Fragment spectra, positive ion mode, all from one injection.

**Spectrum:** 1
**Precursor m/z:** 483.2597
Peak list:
86.0987   126
102.0544   114 "C4H8NO2+"
102.0765   76
103.0555   95 "C8H7+"
112.0876   133 "C5H10N3+"
114.0585   74
120.0808   999
121.0825   124
129.1005   211
136.0769   107 "C8H10NO+"
141.1006   93
145.0466   82
157.1349   122 "C8H17N2O+"
166.0864   177 "C9H12NO2+"
170.0586   89
173.1271   114
174.0760   88 "C7H12NO4+"
183.1473   81
191.1173   994 "C11H15N2O+"
192.1210   98
195.0796   81 "C14H11O+"
195.1191   95
210.1182   74
219.1119   353 "C12H15N2O2+"
219.1449   137 "C8H19N4O3+"
237.1343   77 "C11H17N4O2+"
254.1246   142
265.1570   140
END
Ion C26H35N4O5+, likely [M+H]+ of C26H34N4O5; structure open. This scan alone may not settle the call. RT 334 s.
Possible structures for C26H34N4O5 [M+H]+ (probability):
CC(N)C(=O)NC(Cc1ccccc1)C(=O)NC(C(=O)NC(Cc1ccccc1)C(=O)O)C(C)C (in silico) 10%
CC(NC(=O)C(N)Cc1ccccc1)C(=O)NC(C(=O)NC(Cc1ccccc1)C(=O)O)C(C)C (in silico) 5%
other 85%

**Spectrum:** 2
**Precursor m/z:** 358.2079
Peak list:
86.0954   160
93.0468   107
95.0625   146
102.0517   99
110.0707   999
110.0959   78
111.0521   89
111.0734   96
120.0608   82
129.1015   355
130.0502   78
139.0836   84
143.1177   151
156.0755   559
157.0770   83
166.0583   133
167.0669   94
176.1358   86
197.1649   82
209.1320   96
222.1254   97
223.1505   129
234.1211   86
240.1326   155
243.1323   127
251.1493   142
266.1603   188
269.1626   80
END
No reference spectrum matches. Formula: undetermined. Low-mass fragments fit 130.0502 C5H8NO3+, 86.0954 C5H12N+. Possible markers: 86.0954 (leucine or isoleucine immonium). RT 333 s.

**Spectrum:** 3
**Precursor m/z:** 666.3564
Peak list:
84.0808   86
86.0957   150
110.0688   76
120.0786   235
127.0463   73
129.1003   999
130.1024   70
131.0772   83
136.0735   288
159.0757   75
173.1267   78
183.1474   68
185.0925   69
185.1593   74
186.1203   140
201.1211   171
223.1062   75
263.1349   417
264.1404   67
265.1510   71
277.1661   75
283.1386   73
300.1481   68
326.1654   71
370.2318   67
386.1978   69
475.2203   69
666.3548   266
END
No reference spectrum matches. Formula: undetermined. Low-mass fragments fit 86.0957 C5H12N+, 84.0808 C5H10N+. Possible markers: 86.0957 (leucine or isoleucine immonium). RT 331 s.

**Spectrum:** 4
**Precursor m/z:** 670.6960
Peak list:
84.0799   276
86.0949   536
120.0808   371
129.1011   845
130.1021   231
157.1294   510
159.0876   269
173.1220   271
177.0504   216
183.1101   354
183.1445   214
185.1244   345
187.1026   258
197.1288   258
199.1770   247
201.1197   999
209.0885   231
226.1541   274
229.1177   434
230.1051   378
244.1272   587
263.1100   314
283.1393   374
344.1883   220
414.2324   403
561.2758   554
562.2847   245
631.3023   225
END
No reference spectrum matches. Formula: undetermined. Low-mass fragments fit 84.0799 C5H10N+. Possible markers: 84.0799 (lysine or pipecolate immonium). RT 330 s.

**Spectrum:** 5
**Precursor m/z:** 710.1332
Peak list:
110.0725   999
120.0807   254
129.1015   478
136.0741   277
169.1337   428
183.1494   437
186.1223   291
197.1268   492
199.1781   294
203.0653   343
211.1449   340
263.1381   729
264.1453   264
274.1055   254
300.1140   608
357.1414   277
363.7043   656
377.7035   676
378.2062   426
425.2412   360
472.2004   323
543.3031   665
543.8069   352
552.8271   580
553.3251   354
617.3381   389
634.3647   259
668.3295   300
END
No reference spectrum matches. Formula: undetermined. RT 337 s.

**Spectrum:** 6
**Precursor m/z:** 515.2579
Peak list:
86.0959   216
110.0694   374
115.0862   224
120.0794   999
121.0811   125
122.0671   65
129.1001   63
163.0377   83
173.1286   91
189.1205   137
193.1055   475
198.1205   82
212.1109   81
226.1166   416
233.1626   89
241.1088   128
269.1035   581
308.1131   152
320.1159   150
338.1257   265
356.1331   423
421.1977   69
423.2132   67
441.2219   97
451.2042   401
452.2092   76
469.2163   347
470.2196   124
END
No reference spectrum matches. Formula: undetermined. Losses from the precursor: C2H6O to 469.2163. Low-mass fragments fit 115.0862 C5H11N2O+, 86.0959 C5H12N+. Possible markers: 86.0959 (leucine or isoleucine immonium). RT 329 s.

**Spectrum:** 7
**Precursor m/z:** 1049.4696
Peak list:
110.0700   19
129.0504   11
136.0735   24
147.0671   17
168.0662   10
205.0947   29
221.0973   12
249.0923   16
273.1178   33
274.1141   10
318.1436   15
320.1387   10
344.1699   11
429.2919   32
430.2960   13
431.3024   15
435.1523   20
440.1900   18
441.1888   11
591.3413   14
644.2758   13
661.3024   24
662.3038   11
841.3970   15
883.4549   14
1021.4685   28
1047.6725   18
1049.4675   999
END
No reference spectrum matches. Formula: undetermined. RT 330 s.

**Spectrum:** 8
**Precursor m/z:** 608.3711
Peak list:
84.0779   121
86.0971   594 "C5H12N+"
110.0724   349
120.0801   259
129.1013   155
136.0733   148
147.0758   93 "C5H11N2O3+"
156.0747   999
157.0764   151
159.0894   136
166.0742   89
197.1258   103 "C5H17N4O4+"
199.1432   101 "C10H19N2O2+"
201.1201   169
216.1006   102
219.0957   133
227.1378   772
251.1460   129 "C7H19N6O4+"
269.1592   774
312.2227   127 "C11H30N5O5+"
340.2192   379 "C12H30N5O6+"
341.2174   97
356.1423   88
382.2358   108
559.3185   133
587.3102   92
606.3375   94
608.3708   459 "precursor"
END
Best ion formula, uncertain: C29H50N7O7+. RT 325 s.

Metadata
Organism: Solanum tuberosum
Acquired on: maXis Impact
Strain: Russet Burbank
Flesh color: White
Treatment: Baked
Material: potato tuber
Method: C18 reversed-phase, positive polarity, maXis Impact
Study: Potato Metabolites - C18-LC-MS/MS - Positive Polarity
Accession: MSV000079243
